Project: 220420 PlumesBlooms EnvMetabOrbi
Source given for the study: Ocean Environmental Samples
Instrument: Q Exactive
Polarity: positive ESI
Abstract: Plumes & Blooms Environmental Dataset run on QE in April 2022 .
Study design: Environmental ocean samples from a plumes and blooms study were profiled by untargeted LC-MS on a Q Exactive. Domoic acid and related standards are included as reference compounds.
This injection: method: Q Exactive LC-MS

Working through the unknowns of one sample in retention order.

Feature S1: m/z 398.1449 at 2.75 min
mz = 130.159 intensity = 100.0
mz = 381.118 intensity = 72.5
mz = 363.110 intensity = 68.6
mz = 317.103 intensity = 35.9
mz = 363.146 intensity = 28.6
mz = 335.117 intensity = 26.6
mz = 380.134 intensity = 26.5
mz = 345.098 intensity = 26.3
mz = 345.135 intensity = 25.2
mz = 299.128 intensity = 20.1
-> Composition C18H24NO9+; not identified further.

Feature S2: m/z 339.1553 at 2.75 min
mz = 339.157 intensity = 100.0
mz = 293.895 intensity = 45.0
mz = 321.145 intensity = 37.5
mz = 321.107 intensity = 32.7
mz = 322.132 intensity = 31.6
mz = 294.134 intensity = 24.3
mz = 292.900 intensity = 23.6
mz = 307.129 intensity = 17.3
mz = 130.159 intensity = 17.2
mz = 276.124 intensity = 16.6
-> Composition C16H23N2O6+; not identified further. A better scan would help confirm this.

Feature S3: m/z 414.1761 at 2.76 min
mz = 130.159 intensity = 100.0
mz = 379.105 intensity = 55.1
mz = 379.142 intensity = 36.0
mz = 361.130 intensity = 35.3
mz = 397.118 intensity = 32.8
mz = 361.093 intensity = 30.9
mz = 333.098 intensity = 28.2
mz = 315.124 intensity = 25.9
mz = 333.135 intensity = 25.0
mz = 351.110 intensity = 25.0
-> Composition C19H28NO9+; not identified further.

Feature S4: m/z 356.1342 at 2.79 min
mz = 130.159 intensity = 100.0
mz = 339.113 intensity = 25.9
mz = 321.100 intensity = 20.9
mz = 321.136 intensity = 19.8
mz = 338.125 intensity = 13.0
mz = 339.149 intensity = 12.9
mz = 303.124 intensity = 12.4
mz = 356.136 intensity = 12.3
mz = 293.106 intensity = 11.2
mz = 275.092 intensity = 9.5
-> Composition C16H22NO8+; not identified further. This ion alone may not settle the call.

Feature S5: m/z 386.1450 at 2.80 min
mz = 130.159 intensity = 100.0
mz = 351.109 intensity = 93.0 id = C17H19O8+
mz = 369.117 intensity = 63.1
mz = 305.103 intensity = 52.0 id = C16H17O6+
mz = 333.097 intensity = 51.0 id = C17H17O7+
mz = 323.114 intensity = 43.3
mz = 351.145 intensity = 42.0
mz = 333.134 intensity = 41.9
mz = 287.092 intensity = 34.2 id = C16H15O5+
mz = 287.128 intensity = 26.6
-> Ion C17H24NO9+, likely [M+NH4]+ of C17H20O9; structure open.

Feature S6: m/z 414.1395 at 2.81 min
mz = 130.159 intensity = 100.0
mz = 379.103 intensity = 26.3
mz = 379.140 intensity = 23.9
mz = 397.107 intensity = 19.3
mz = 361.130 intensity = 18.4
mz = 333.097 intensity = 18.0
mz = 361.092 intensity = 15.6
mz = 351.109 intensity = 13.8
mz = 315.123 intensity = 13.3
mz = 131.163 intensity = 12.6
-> Ion C18H24NO10+, likely [M+NH4]+ of C18H20O10; structure open.

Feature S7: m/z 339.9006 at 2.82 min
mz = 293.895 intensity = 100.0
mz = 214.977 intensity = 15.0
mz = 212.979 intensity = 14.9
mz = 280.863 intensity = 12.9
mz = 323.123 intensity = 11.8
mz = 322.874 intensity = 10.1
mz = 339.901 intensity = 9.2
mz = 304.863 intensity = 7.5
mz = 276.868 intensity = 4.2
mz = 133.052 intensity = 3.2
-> Reads as inorganic or metal-containing ion.

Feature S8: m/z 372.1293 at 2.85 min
mz = 337.129 intensity = 100.0
mz = 337.092 intensity = 79.1 id = C16H17O8+
mz = 319.118 intensity = 78.2
mz = 355.140 intensity = 61.3
mz = 355.103 intensity = 54.8 id = C16H19O9+
mz = 291.123 intensity = 52.7
mz = 309.098 intensity = 50.6 id = C15H17O7+
mz = 273.112 intensity = 49.5
mz = 291.087 intensity = 49.2 id = C15H15O6+
mz = 319.081 intensity = 45.6 id = C16H15O7+
-> Composition C16H22NO9+; not identified further.

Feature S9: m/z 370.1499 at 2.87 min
mz = 335.115 intensity = 100.0
mz = 353.129 intensity = 92.7
mz = 289.108 intensity = 44.5 id = C16H17O5+
mz = 317.102 intensity = 44.2 id = C17H17O6+
mz = 370.152 intensity = 44.0 id = precursor
mz = 307.121 intensity = 35.7
mz = 335.151 intensity = 34.5
mz = 87.044 intensity = 31.7 id = C4H7O2+
mz = 352.140 intensity = 31.5 id = C17H22NO7+
mz = 317.139 intensity = 30.0
-> Composition C17H24NO8+; not identified further.

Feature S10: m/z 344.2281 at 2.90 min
mz = 89.060 intensity = 100.0 id = C4H9O2+ (*CCOCCO)
mz = 133.086 intensity = 70.5 id = C6H13O3+ (*CCOCCOCCO)
mz = 327.202 intensity = 37.9 id = C14H31O8+
mz = 177.112 intensity = 15.3 id = C8H17O4+ (*CCOCCOCCOCCO)
mz = 309.097 intensity = 5.0
mz = 327.109 intensity = 4.0
mz = 239.149 intensity = 3.7
mz = 283.175 intensity = 3.7
mz = 309.134 intensity = 3.1
mz = 291.087 intensity = 2.7
-> Likely heptaethylene glycol, OCCOCCOCCOCCOCCOCCOCCO (C14H30O8, [M+NH4]+).
Structure candidates for C14H30O8 [M+NH4]+, most likely first: heptaethylene glycol, OCCOCCOCCOCCOCCOCCOCCO (75%) | other (25%)

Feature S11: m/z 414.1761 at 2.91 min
mz = 379.103 intensity = 100.0
mz = 379.141 intensity = 75.5
mz = 361.129 intensity = 71.2 id = C19H21O7+
mz = 155.034 intensity = 68.4 id = C7H7O4+
mz = 397.106 intensity = 58.9
mz = 333.097 intensity = 56.5 id = C17H17O7+
mz = 351.108 intensity = 47.5 id = C17H19O8+
mz = 333.134 intensity = 47.1 id = C18H21O6+
mz = 315.123 intensity = 46.5 id = C18H19O5+
mz = 361.091 intensity = 44.5
-> Ion C19H28NO9+, likely [M+NH4]+ of C19H24O9; structure open.

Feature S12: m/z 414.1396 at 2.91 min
mz = 379.103 intensity = 100.0 id = C18H19O9+
mz = 379.141 intensity = 72.1
mz = 361.129 intensity = 66.6
mz = 155.034 intensity = 64.7 id = C7H7O4+
mz = 333.097 intensity = 59.4 id = C17H17O7+
mz = 397.106 intensity = 57.9
mz = 361.092 intensity = 50.9 id = C18H17O8+
mz = 351.108 intensity = 44.0 id = C17H19O8+
mz = 333.134 intensity = 42.7
mz = 169.050 intensity = 42.5 id = C8H9O4+
-> Ion C18H24NO10+, likely [M+NH4]+ of C18H20O10; structure open.

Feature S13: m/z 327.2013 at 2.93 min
mz = 89.060 intensity = 100.0 id = C4H9O2+
mz = 133.086 intensity = 63.8 id = C6H13O3+
mz = 310.128 intensity = 49.4
mz = 327.199 intensity = 38.5 id = precursor
mz = 309.144 intensity = 26.3
mz = 292.119 intensity = 23.4
mz = 309.108 intensity = 13.5
mz = 264.123 intensity = 12.0
mz = 177.113 intensity = 10.8 id = C8H17O4+
mz = 291.132 intensity = 10.5
-> [M+H]+ of C14H30O8; best candidate, uncertain: heptaethylene glycol, OCCOCCOCCOCCOCCOCCOCCO. This ion alone may not settle the call.

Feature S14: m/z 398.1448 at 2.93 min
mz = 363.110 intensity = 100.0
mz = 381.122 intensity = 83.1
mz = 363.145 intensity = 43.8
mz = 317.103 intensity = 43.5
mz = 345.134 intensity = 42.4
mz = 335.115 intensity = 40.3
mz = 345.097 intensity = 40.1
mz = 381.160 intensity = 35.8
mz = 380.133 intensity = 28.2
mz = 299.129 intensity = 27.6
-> Composition C18H24NO9+; not identified further.

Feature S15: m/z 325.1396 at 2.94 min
mz = 325.141 intensity = 100.0 id = precursor
mz = 307.129 intensity = 61.6 id = C15H19N2O5+
mz = 308.114 intensity = 40.6
mz = 262.107 intensity = 22.6 id = C14H16NO4+
mz = 279.134 intensity = 21.2 id = C14H19N2O4+
mz = 293.114 intensity = 20.4 id = C14H17N2O5+
mz = 290.103 intensity = 17.6 id = C15H16NO5+
mz = 280.119 intensity = 15.6 id = C14H18NO5+
mz = 265.119 intensity = 14.0 id = C13H17N2O4+
mz = 307.166 intensity = 13.6
-> Ion C15H21N2O6+, likely [M+H]+ of C15H20N2O6; structure open. Class: Carboxylic acids and derivatives. A better scan would help confirm this.

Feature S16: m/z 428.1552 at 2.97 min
mz = 393.117 intensity = 100.0
mz = 411.129 intensity = 61.6 id = C19H23O10+
mz = 375.108 intensity = 60.6 id = C19H19O8+
mz = 347.113 intensity = 50.8 id = C18H19O7+
mz = 365.124 intensity = 44.1 id = C18H21O8+
mz = 329.102 intensity = 40.0 id = C18H17O6+
mz = 375.146 intensity = 30.7
mz = 301.107 intensity = 30.0 id = C17H17O5+
mz = 329.139 intensity = 24.8
mz = 357.097 intensity = 24.2 id = C19H17O7+
-> Ion C19H26NO10+, likely [M+NH4]+ of C19H22O10; structure open.

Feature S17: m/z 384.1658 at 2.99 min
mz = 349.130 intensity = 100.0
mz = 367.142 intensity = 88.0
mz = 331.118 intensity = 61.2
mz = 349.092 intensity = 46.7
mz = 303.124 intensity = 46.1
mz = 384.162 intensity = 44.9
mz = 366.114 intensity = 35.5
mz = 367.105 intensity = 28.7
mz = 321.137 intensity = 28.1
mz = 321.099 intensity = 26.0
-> Ion C18H26NO8+, likely [M+NH4]+ of C18H22O8; structure open.

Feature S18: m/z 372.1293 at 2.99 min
mz = 337.129 intensity = 100.0
mz = 319.118 intensity = 81.1
mz = 337.092 intensity = 77.0 id = C16H17O8+
mz = 355.142 intensity = 64.1
mz = 291.123 intensity = 48.4
mz = 355.103 intensity = 44.9 id = C16H19O9+
mz = 273.112 intensity = 44.2
mz = 291.087 intensity = 43.4 id = C15H15O6+
mz = 309.097 intensity = 38.0 id = C15H17O7+
mz = 301.107 intensity = 32.9
-> Composition C16H22NO9+; not identified further.

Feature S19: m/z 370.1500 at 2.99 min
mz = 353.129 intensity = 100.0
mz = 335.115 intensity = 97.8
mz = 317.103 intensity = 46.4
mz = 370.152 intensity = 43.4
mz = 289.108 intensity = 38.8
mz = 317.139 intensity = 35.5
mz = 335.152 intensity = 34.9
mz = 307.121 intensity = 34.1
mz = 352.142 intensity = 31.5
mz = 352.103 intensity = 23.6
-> Composition C17H24NO8+; not identified further. This ion alone may not settle the call.

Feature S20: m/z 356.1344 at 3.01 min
mz = 339.110 intensity = 100.0
mz = 321.098 intensity = 92.1 id = C16H17O7+
mz = 321.135 intensity = 84.1
mz = 339.148 intensity = 72.3
mz = 338.125 intensity = 58.2 id = C16H20NO7+
mz = 303.123 intensity = 54.3
mz = 356.135 intensity = 47.0 id = precursor
mz = 139.039 intensity = 46.1 id = C7H7O3+
mz = 293.105 intensity = 45.5
mz = 275.128 intensity = 44.4
-> Composition C16H22NO8+; not identified further.

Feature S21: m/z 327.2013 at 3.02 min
mz = 89.060 intensity = 100.0 id = C4H9O2+ (*CCOCCO)
mz = 310.128 intensity = 77.1
mz = 133.086 intensity = 56.0 id = C6H13O3+ (*CCOCCOCCO)
mz = 327.199 intensity = 48.0 id = precursor
mz = 292.119 intensity = 25.8
mz = 309.144 intensity = 24.2
mz = 309.107 intensity = 15.5
mz = 264.124 intensity = 14.7
mz = 177.113 intensity = 10.1 id = C8H17O4+ (*CCOCCOCCOCCO)
mz = 295.129 intensity = 9.9
-> heptaethylene glycol, OCCOCCOCCOCCOCCOCCOCCO; C14H30O8, [M+H]+. No standard was run. A better scan would help confirm this.
Structure candidates for C14H30O8 [M+H]+, most likely first: heptaethylene glycol, OCCOCCOCCOCCOCCOCCOCCO (92%) | other (8%)

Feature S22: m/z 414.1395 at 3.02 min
mz = 379.103 intensity = 100.0 id = C18H19O9+
mz = 379.140 intensity = 88.8
mz = 361.129 intensity = 79.4
mz = 397.114 intensity = 61.0 id = C18H21O10+
mz = 333.097 intensity = 60.7 id = C17H17O7+
mz = 315.123 intensity = 56.1
mz = 361.091 intensity = 55.9 id = C18H17O8+
mz = 155.034 intensity = 55.0 id = C7H7O4+
mz = 333.134 intensity = 54.4
mz = 351.108 intensity = 47.9 id = C17H19O8+
-> Ion C18H24NO10+, likely [M+NH4]+ of C18H20O10; structure open.

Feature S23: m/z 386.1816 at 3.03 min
mz = 351.108 intensity = 100.0
mz = 351.145 intensity = 62.8 id = C18H23O7+
mz = 369.120 intensity = 61.7
mz = 305.103 intensity = 61.6 id = C16H17O6+
mz = 333.097 intensity = 54.3
mz = 333.134 intensity = 54.3 id = C18H21O6+
mz = 323.114 intensity = 45.2 id = C16H19O7+
mz = 287.128 intensity = 40.2 id = C17H19O4+
mz = 259.097 intensity = 35.2 id = C15H15O4+
mz = 287.092 intensity = 33.1 id = C16H15O5+
-> Ion C18H28NO8+, likely [M+NH4]+ of C18H24O8; structure open.

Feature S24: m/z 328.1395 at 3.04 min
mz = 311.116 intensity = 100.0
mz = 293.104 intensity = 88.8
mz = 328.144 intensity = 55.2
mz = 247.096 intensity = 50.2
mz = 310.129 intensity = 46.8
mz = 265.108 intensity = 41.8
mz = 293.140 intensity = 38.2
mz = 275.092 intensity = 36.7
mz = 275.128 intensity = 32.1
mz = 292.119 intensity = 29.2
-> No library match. No formula scored well. Precursor loses H2O to 310.129, 2 H2O to 292.119.

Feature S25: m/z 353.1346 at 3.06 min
mz = 353.134 intensity = 100.0 id = precursor
mz = 335.123 intensity = 80.9 id = C16H19N2O6+
mz = 335.160 intensity = 47.5
mz = 336.109 intensity = 45.2 id = C16H18NO7+
mz = 336.149 intensity = 43.4
mz = 321.108 intensity = 29.0 id = C15H17N2O6+
mz = 321.146 intensity = 26.1
mz = 307.127 intensity = 25.6
mz = 293.113 intensity = 24.6 id = C14H17N2O5+
mz = 317.107 intensity = 18.9
-> Ion formula probably C16H21N2O7+.

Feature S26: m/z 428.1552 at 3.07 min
mz = 393.119 intensity = 100.0 id = C19H21O9+
mz = 411.127 intensity = 55.7
mz = 347.113 intensity = 54.3 id = C18H19O7+
mz = 375.108 intensity = 54.2 id = C19H19O8+
mz = 365.125 intensity = 37.2 id = C18H21O8+
mz = 375.145 intensity = 35.3
mz = 329.102 intensity = 29.8 id = C18H17O6+
mz = 301.108 intensity = 28.9 id = C17H17O5+
mz = 329.139 intensity = 27.1
mz = 428.159 intensity = 25.1 id = precursor
-> Ion C19H26NO10+, likely [M+NH4]+ of C19H22O10; structure open.

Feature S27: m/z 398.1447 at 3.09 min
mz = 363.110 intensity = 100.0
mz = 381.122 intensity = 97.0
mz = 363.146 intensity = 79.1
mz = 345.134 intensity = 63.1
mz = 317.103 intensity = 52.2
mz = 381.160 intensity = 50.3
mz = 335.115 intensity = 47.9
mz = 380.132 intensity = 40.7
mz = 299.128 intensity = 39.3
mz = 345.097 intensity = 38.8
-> Composition C18H24NO9+; not identified further.

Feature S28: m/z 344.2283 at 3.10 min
mz = 89.060 intensity = 100.0 id = C4H9O2+ (*CCOCCO)
mz = 133.086 intensity = 72.9 id = C6H13O3+ (*CCOCCOCCO)
mz = 327.202 intensity = 36.5 id = C14H31O8+
mz = 177.112 intensity = 16.0 id = C8H17O4+ (*CCOCCOCCOCCO)
mz = 283.175 intensity = 3.7
mz = 309.098 intensity = 3.6
mz = 239.149 intensity = 3.5
mz = 87.044 intensity = 2.8
mz = 221.138 intensity = 2.6
mz = 309.136 intensity = 2.5
-> Likely heptaethylene glycol, OCCOCCOCCOCCOCCOCCOCCO (C14H30O8, [M+NH4]+). Class: Organooxygen compounds.
Structure candidates for C14H30O8 [M+NH4]+, most likely first: heptaethylene glycol, OCCOCCOCCOCCOCCOCCOCCO (76%) | other (24%)

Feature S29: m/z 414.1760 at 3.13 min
mz = 379.103 intensity = 100.0
mz = 379.141 intensity = 98.2
mz = 361.129 intensity = 79.9 id = C19H21O7+
mz = 333.134 intensity = 61.2 id = C18H21O6+
mz = 333.097 intensity = 59.7 id = C17H17O7+
mz = 397.114 intensity = 58.3
mz = 397.152 intensity = 54.1
mz = 315.123 intensity = 53.0 id = C18H19O5+
mz = 343.118 intensity = 44.6 id = C19H19O6+
mz = 351.108 intensity = 44.4 id = C17H19O8+
-> Ion C19H28NO9+, likely [M+NH4]+ of C19H24O9; structure open.

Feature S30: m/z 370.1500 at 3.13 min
mz = 353.127 intensity = 100.0
mz = 335.114 intensity = 96.9
mz = 289.108 intensity = 44.3 id = C16H17O5+
mz = 317.103 intensity = 44.3 id = C17H17O6+
mz = 370.152 intensity = 39.2 id = precursor
mz = 335.150 intensity = 37.6
mz = 307.120 intensity = 34.4
mz = 317.139 intensity = 31.4
mz = 352.140 intensity = 31.4 id = C17H22NO7+
mz = 261.113 intensity = 23.0 id = C15H17O4+
-> Composition C17H24NO8+; not identified further.
